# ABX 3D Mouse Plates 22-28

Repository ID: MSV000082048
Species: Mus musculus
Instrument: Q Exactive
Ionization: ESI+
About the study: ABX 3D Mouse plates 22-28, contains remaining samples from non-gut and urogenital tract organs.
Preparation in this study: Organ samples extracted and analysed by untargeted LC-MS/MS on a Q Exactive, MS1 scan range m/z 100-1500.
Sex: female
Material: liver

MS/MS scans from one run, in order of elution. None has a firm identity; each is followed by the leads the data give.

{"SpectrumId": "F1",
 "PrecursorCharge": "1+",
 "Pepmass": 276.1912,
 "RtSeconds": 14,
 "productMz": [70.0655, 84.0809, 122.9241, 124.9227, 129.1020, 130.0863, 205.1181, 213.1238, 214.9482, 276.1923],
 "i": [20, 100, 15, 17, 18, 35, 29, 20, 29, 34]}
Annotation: Fragments with one fitting formula: 130.0863 C6H12NO2+, 129.1020 C6H13N2O+, 84.0809 C5H10N+, 70.0655 C4H8N+. Possible markers: 84.0809 (lysine or pipecolate immonium), 70.0655 (proline immonium). Candidate ion formulas, none certain: C12H26N3O4+, score 0.10.

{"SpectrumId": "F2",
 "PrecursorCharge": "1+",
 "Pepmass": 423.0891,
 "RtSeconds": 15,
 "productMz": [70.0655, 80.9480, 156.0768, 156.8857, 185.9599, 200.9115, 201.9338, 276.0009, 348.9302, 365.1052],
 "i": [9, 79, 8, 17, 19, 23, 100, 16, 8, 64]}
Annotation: Likely inorganic or metal-containing ion.

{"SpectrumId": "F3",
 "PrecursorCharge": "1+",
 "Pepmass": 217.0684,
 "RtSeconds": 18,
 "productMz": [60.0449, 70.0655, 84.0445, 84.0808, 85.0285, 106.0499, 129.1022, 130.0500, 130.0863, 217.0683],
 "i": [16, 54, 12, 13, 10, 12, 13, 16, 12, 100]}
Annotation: Fragments with one fitting formula: 106.0499 C3H8NO3+, 84.0445 C4H6NO+, 70.0655 C4H8N+, 60.0449 C2H6NO+. Possible markers: 84.0445 (glutamate or glutamine fragment), 70.0655 (proline immonium).

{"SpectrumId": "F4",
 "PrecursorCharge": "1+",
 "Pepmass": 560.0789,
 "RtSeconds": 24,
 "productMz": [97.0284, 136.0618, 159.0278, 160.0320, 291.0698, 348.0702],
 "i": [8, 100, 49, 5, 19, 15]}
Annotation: Likely formula C15H23N5O14P2 ([M+H]+, ion C15H24N5O14P2+).
Assigned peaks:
  97.0284 = C5H5O2+
  136.0618 = C5H6N5+
  159.0278 = C4H5N3O4+•
Possible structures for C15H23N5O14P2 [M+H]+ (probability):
  Adenosine 5'-diphosphoribose, Nc1ncnc2c1ncn2C1OC(COP(=O)(O)OP(=O)(O)OCC2OC(O)C(O)C2O)C(O)C1O (12%)
  none of these (88%)

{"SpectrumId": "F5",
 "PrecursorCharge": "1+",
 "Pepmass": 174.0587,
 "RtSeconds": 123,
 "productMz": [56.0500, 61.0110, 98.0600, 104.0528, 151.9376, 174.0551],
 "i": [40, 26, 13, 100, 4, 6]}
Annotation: [M+H-H2O]+ of C7H13NO3S; best candidate, uncertain: N-acetyl-dl-methionine, CSCCC(NC(C)=O)C(=O)O.
Assigned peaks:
  56.0500 = C3H6N+ (loss of C4H6O2S)
  61.0110 = C2H5S+ (loss of C5H7NO2)
  98.0600 = C5H8NO+ (loss of C2H4OS)
  104.0528 = C4H10NS+ (loss of C3H2O2)
Possible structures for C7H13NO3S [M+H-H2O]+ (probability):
  N-acetyl-dl-methionine, CSCCC(NC(C)=O)C(=O)O (55%)
  none of these (45%)

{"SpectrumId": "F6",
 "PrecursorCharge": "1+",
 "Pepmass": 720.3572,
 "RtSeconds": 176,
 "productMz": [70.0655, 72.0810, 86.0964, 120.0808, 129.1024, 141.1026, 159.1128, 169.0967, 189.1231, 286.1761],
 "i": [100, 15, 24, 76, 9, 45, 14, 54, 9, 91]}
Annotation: Fragments with one fitting formula: 159.1128 C7H15N2O2+, 141.1026 C7H13N2O+, 129.1024 C6H13N2O+, 120.0808 C8H10N+, 86.0964 C5H12N+, 72.0810 C4H10N+, 70.0655 C4H8N+. Possible markers: 120.0808 (phenylalanine immonium), 86.0964 (leucine or isoleucine immonium), 70.0655 (proline immonium).

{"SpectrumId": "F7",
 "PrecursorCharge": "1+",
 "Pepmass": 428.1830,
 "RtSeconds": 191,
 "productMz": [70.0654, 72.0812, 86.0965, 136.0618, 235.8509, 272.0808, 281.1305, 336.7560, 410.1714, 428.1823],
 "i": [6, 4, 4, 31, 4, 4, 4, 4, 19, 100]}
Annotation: Fragments with one fitting formula: 136.0618 C5H6N5+, 86.0965 C5H12N+, 72.0812 C4H10N+, 70.0654 C4H8N+. Possible markers: 136.0618 (protonated adenine), 70.0654 (proline immonium). Candidate ion formulas, none certain: C23H22N7O2+, score 0.42.

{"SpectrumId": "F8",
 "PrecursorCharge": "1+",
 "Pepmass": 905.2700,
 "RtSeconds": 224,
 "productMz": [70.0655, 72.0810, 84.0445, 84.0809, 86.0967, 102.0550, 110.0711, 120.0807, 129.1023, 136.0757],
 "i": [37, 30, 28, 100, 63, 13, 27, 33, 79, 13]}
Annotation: Fragments with one fitting formula: 136.0757 C8H10NO+, 129.1023 C6H13N2O+, 120.0807 C8H10N+, 110.0711 C5H8N3+, 102.0550 C4H8NO2+, 86.0967 C5H12N+, 84.0809 C5H10N+, 84.0445 C4H6NO+, 72.0810 C4H10N+, 70.0655 C4H8N+. Possible markers: 120.0807 (phenylalanine immonium), 110.0711 (histidine immonium), 86.0967 (leucine or isoleucine immonium).

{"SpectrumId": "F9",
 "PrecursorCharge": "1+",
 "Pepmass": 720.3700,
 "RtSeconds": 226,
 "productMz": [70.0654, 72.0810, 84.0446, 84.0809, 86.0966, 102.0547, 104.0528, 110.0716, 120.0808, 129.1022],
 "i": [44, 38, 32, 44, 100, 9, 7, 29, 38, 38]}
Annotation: Fragments with one fitting formula: 129.1022 C6H13N2O+, 120.0808 C8H10N+, 102.0547 C4H8NO2+, 86.0966 C5H12N+, 84.0809 C5H10N+, 84.0446 C4H6NO+, 72.0810 C4H10N+, 70.0654 C4H8N+. Possible markers: 120.0808 (phenylalanine immonium), 86.0966 (leucine or isoleucine immonium), 84.0809 (lysine or pipecolate immonium). Candidate ion formulas, none certain: C36H54N3O12+, score 0.09.

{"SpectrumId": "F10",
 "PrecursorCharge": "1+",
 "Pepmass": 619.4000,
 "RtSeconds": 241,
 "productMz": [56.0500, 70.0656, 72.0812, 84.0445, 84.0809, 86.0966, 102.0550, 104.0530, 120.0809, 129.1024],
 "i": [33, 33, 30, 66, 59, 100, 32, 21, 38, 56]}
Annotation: Fragments with one fitting formula: 129.1024 C6H13N2O+, 120.0809 C8H10N+, 102.0550 C4H8NO2+, 86.0966 C5H12N+, 84.0809 C5H10N+, 84.0445 C4H6NO+, 72.0812 C4H10N+, 70.0656 C4H8N+, 56.0500 C3H6N+. Possible markers: 120.0809 (phenylalanine immonium), 86.0966 (leucine or isoleucine immonium), 84.0809 (lysine or pipecolate immonium).

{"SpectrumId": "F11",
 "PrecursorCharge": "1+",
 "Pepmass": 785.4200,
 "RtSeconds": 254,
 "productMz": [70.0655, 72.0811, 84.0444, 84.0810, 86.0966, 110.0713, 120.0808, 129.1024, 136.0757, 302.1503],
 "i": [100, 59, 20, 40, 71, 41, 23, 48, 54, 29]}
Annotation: Fragments with one fitting formula: 136.0757 C8H10NO+, 129.1024 C6H13N2O+, 120.0808 C8H10N+, 110.0713 C5H8N3+, 86.0966 C5H12N+, 84.0810 C5H10N+, 84.0444 C4H6NO+, 72.0811 C4H10N+, 70.0655 C4H8N+. Possible markers: 136.0757 (tyrosine immonium), 120.0808 (phenylalanine immonium), 110.0713 (histidine immonium).

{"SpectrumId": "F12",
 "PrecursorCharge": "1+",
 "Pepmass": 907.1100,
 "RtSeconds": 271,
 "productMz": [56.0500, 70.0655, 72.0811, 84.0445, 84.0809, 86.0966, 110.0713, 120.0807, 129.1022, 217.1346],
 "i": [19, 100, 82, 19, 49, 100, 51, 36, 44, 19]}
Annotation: Fragments with one fitting formula: 129.1022 C6H13N2O+, 120.0807 C8H10N+, 110.0713 C5H8N3+, 86.0966 C5H12N+, 84.0809 C5H10N+, 84.0445 C4H6NO+, 72.0811 C4H10N+, 70.0655 C4H8N+, 56.0500 C3H6N+. Possible markers: 120.0807 (phenylalanine immonium), 110.0713 (histidine immonium), 86.0966 (leucine or isoleucine immonium).

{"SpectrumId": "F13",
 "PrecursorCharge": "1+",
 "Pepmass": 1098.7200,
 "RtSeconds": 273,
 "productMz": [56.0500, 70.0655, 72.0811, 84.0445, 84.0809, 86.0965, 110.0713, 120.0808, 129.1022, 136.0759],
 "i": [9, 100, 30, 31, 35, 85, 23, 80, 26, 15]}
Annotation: Fragments with one fitting formula: 136.0759 C8H10NO+, 129.1022 C6H13N2O+, 120.0808 C8H10N+, 110.0713 C5H8N3+, 86.0965 C5H12N+, 84.0809 C5H10N+, 84.0445 C4H6NO+, 72.0811 C4H10N+, 70.0655 C4H8N+, 56.0500 C3H6N+. Possible markers: 120.0808 (phenylalanine immonium), 110.0713 (histidine immonium), 86.0965 (leucine or isoleucine immonium).

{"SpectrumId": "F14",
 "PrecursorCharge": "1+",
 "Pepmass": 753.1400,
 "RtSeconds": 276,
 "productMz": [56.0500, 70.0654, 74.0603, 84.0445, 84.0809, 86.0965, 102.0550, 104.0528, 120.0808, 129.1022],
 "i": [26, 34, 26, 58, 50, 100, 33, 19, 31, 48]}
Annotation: Fragments with one fitting formula: 129.1022 C6H13N2O+, 120.0808 C8H10N+, 102.0550 C4H8NO2+, 86.0965 C5H12N+, 84.0809 C5H10N+, 84.0445 C4H6NO+, 74.0603 C3H8NO+, 70.0654 C4H8N+, 56.0500 C3H6N+. Possible markers: 120.0808 (phenylalanine immonium), 86.0965 (leucine or isoleucine immonium), 84.0809 (lysine or pipecolate immonium).

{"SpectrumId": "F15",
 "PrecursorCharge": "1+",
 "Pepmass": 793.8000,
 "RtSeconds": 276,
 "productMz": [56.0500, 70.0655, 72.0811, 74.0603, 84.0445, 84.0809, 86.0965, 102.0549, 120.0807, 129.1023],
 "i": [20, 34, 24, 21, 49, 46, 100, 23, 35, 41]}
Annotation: Fragments with one fitting formula: 129.1023 C6H13N2O+, 120.0807 C8H10N+, 102.0549 C4H8NO2+, 86.0965 C5H12N+, 84.0809 C5H10N+, 84.0445 C4H6NO+, 74.0603 C3H8NO+, 72.0811 C4H10N+, 70.0655 C4H8N+, 56.0500 C3H6N+. Possible markers: 120.0807 (phenylalanine immonium), 86.0965 (leucine or isoleucine immonium), 84.0809 (lysine or pipecolate immonium).

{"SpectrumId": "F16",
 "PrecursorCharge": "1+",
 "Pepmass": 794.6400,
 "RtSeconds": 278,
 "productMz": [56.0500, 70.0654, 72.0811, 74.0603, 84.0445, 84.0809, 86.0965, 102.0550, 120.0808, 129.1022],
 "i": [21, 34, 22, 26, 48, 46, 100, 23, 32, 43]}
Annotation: Fragments with one fitting formula: 129.1022 C6H13N2O+, 120.0808 C8H10N+, 102.0550 C4H8NO2+, 86.0965 C5H12N+, 84.0809 C5H10N+, 84.0445 C4H6NO+, 74.0603 C3H8NO+, 72.0811 C4H10N+, 70.0654 C4H8N+, 56.0500 C3H6N+. Possible markers: 120.0808 (phenylalanine immonium), 86.0965 (leucine or isoleucine immonium), 84.0809 (lysine or pipecolate immonium).

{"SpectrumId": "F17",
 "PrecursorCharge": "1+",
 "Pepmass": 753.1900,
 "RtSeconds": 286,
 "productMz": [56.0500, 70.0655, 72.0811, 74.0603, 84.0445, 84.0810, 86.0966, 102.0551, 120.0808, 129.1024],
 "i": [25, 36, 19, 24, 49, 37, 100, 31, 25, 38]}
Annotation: Fragments with one fitting formula: 129.1024 C6H13N2O+, 120.0808 C8H10N+, 102.0551 C4H8NO2+, 86.0966 C5H12N+, 84.0810 C5H10N+, 84.0445 C4H6NO+, 74.0603 C3H8NO+, 72.0811 C4H10N+, 70.0655 C4H8N+, 56.0500 C3H6N+. Possible markers: 120.0808 (phenylalanine immonium), 86.0966 (leucine or isoleucine immonium), 84.0810 (lysine or pipecolate immonium).

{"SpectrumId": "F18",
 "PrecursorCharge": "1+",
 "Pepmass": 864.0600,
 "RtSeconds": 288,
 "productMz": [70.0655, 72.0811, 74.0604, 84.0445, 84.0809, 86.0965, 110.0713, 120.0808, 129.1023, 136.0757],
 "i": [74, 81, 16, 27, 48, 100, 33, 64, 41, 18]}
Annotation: Fragments with one fitting formula: 136.0757 C8H10NO+, 129.1023 C6H13N2O+, 120.0808 C8H10N+, 110.0713 C5H8N3+, 86.0965 C5H12N+, 84.0809 C5H10N+, 84.0445 C4H6NO+, 74.0604 C3H8NO+, 72.0811 C4H10N+, 70.0655 C4H8N+. Possible markers: 136.0757 (tyrosine immonium), 120.0808 (phenylalanine immonium), 110.0713 (histidine immonium).

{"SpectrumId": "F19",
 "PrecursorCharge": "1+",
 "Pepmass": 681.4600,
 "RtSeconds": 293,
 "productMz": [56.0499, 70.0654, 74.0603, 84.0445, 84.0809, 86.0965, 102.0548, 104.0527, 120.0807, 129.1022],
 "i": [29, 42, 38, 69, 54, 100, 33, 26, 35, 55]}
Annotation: Fragments with one fitting formula: 129.1022 C6H13N2O+, 120.0807 C8H10N+, 102.0548 C4H8NO2+, 86.0965 C5H12N+, 84.0809 C5H10N+, 84.0445 C4H6NO+, 74.0603 C3H8NO+, 70.0654 C4H8N+, 56.0499 C3H6N+. Possible markers: 120.0807 (phenylalanine immonium), 86.0965 (leucine or isoleucine immonium), 84.0809 (lysine or pipecolate immonium).

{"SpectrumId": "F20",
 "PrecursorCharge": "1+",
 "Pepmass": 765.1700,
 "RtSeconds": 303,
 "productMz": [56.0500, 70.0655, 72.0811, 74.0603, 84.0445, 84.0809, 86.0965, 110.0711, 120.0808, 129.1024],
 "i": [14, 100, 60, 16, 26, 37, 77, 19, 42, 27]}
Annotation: Fragments with one fitting formula: 129.1024 C6H13N2O+, 120.0808 C8H10N+, 110.0711 C5H8N3+, 86.0965 C5H12N+, 84.0809 C5H10N+, 84.0445 C4H6NO+, 74.0603 C3H8NO+, 72.0811 C4H10N+, 70.0655 C4H8N+, 56.0500 C3H6N+. Possible markers: 120.0808 (phenylalanine immonium), 110.0711 (histidine immonium), 86.0965 (leucine or isoleucine immonium).

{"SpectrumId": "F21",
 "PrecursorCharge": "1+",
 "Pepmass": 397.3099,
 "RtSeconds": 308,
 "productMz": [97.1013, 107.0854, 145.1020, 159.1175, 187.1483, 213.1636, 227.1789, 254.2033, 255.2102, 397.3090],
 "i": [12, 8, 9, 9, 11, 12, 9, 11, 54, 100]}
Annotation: Tentative composition C27H41O2+.
Assigned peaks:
  97.1013 = C7H13+
  107.0854 = C8H11+
  145.1020 = C11H13+
  159.1175 = C12H15+
  187.1483 = C14H19+
  213.1636 = C16H21+ (loss of C11H20O2)
  227.1789 = C17H23+ (loss of C10H18O2)
  254.2033 = C19H26+•
  255.2102 = C19H27+ (loss of C8H14O2)
  397.3090 = precursor

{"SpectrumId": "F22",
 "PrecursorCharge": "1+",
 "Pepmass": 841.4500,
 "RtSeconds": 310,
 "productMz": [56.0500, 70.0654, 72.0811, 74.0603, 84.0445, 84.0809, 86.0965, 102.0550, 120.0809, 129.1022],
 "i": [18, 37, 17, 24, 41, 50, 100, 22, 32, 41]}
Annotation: Fragments with one fitting formula: 129.1022 C6H13N2O+, 120.0809 C8H10N+, 102.0550 C4H8NO2+, 86.0965 C5H12N+, 84.0809 C5H10N+, 84.0445 C4H6NO+, 74.0603 C3H8NO+, 72.0811 C4H10N+, 70.0654 C4H8N+, 56.0500 C3H6N+. Possible markers: 120.0809 (phenylalanine immonium), 86.0965 (leucine or isoleucine immonium), 84.0809 (lysine or pipecolate immonium).

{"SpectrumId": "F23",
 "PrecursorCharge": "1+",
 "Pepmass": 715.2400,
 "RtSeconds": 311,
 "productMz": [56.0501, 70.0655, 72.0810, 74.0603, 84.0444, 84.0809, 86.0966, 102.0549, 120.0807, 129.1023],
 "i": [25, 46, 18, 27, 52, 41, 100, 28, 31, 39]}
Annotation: Fragments with one fitting formula: 129.1023 C6H13N2O+, 120.0807 C8H10N+, 102.0549 C4H8NO2+, 86.0966 C5H12N+, 84.0809 C5H10N+, 84.0444 C4H6NO+, 74.0603 C3H8NO+, 72.0810 C4H10N+, 70.0655 C4H8N+, 56.0501 C3H6N+. Possible markers: 120.0807 (phenylalanine immonium), 86.0966 (leucine or isoleucine immonium), 84.0809 (lysine or pipecolate immonium).

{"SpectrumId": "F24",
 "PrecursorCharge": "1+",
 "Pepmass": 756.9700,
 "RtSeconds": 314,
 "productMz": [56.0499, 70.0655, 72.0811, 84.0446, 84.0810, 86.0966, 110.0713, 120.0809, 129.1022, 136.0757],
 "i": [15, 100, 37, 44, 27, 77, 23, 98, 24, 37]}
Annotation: Fragments with one fitting formula: 136.0757 C8H10NO+, 129.1022 C6H13N2O+, 120.0809 C8H10N+, 110.0713 C5H8N3+, 86.0966 C5H12N+, 84.0810 C5H10N+, 84.0446 C4H6NO+, 72.0811 C4H10N+, 70.0655 C4H8N+, 56.0499 C3H6N+. Possible markers: 136.0757 (tyrosine immonium), 120.0809 (phenylalanine immonium), 110.0713 (histidine immonium).

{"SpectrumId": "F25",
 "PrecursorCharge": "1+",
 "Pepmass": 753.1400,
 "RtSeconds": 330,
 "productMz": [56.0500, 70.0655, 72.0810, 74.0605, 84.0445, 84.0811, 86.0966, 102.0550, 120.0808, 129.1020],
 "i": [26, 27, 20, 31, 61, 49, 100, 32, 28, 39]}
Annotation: Fragments with one fitting formula: 129.1020 C6H13N2O+, 120.0808 C8H10N+, 102.0550 C4H8NO2+, 86.0966 C5H12N+, 84.0811 C5H10N+, 84.0445 C4H6NO+, 74.0605 C3H8NO+, 72.0810 C4H10N+, 70.0655 C4H8N+, 56.0500 C3H6N+. Possible markers: 120.0808 (phenylalanine immonium), 86.0966 (leucine or isoleucine immonium), 84.0811 (lysine or pipecolate immonium).

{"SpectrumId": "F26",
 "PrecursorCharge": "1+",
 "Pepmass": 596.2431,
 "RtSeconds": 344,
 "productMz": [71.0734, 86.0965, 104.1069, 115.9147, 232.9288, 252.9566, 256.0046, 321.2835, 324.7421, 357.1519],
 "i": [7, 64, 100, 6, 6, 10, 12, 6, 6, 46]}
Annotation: Fragments with one fitting formula: 104.1069 C5H14NO+, 86.0965 C5H12N+. Possible markers: 104.1069 (choline), 86.0965 (leucine or isoleucine immonium).

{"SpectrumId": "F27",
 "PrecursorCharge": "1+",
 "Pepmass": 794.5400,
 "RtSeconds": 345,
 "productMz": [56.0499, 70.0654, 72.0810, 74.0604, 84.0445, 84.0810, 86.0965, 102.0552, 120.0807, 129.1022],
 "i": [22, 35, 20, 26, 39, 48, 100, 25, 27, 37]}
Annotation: Fragments with one fitting formula: 129.1022 C6H13N2O+, 120.0807 C8H10N+, 102.0552 C4H8NO2+, 86.0965 C5H12N+, 84.0810 C5H10N+, 84.0445 C4H6NO+, 74.0604 C3H8NO+, 72.0810 C4H10N+, 70.0654 C4H8N+, 56.0499 C3H6N+. Possible markers: 120.0807 (phenylalanine immonium), 86.0965 (leucine or isoleucine immonium), 84.0810 (lysine or pipecolate immonium).

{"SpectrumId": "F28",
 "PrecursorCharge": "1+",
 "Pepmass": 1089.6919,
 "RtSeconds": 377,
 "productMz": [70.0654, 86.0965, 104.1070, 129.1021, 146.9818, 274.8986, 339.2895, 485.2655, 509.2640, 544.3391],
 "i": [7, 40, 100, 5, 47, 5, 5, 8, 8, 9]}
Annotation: Tentative composition C54H104N2NaO14P2+.
Assigned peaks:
  70.0654 = C4H8N+
  86.0965 = C5H12N+
  104.1070 = C5H14NO+
  129.1021 = C6H13N2O+
  146.9818 = C2H5NaO4P+
  274.8986 = C3HO11P2+

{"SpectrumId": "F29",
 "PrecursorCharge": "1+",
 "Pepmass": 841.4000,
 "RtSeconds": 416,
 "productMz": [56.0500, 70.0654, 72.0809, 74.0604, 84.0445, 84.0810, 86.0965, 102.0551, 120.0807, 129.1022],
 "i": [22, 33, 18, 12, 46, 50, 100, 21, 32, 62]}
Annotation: Fragments with one fitting formula: 129.1022 C6H13N2O+, 120.0807 C8H10N+, 102.0551 C4H8NO2+, 86.0965 C5H12N+, 84.0810 C5H10N+, 84.0445 C4H6NO+, 74.0604 C3H8NO+, 72.0809 C4H10N+, 70.0654 C4H8N+, 56.0500 C3H6N+. Possible markers: 120.0807 (phenylalanine immonium), 86.0965 (leucine or isoleucine immonium), 84.0810 (lysine or pipecolate immonium).

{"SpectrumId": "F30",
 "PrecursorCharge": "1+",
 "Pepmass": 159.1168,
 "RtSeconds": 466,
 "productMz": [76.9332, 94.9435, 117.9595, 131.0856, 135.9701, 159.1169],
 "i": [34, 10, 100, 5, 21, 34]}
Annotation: Tentative composition C12H15+. This spectrum alone may not be enough to confirm it. Much of the strong signal is not assigned to this ion.

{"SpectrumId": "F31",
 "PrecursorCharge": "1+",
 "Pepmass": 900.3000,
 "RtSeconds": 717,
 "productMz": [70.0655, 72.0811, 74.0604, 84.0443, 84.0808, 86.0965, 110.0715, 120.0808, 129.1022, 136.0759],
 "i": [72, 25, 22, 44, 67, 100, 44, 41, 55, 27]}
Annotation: Fragments with one fitting formula: 136.0759 C8H10NO+, 129.1022 C6H13N2O+, 120.0808 C8H10N+, 110.0715 C5H8N3+, 86.0965 C5H12N+, 84.0808 C5H10N+, 84.0443 C4H6NO+, 74.0604 C3H8NO+, 72.0811 C4H10N+, 70.0655 C4H8N+. Possible markers: 136.0759 (tyrosine immonium), 120.0808 (phenylalanine immonium), 110.0715 (histidine immonium).

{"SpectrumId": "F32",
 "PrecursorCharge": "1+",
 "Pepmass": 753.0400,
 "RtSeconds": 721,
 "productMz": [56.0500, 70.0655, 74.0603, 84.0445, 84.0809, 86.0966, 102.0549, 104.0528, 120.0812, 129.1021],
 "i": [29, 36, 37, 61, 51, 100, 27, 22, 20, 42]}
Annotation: Fragments with one fitting formula: 129.1021 C6H13N2O+, 120.0812 C8H10N+, 102.0549 C4H8NO2+, 86.0966 C5H12N+, 84.0809 C5H10N+, 84.0445 C4H6NO+, 74.0603 C3H8NO+, 70.0655 C4H8N+, 56.0500 C3H6N+. Possible markers: 120.0812 (phenylalanine immonium), 86.0966 (leucine or isoleucine immonium), 84.0809 (lysine or pipecolate immonium).
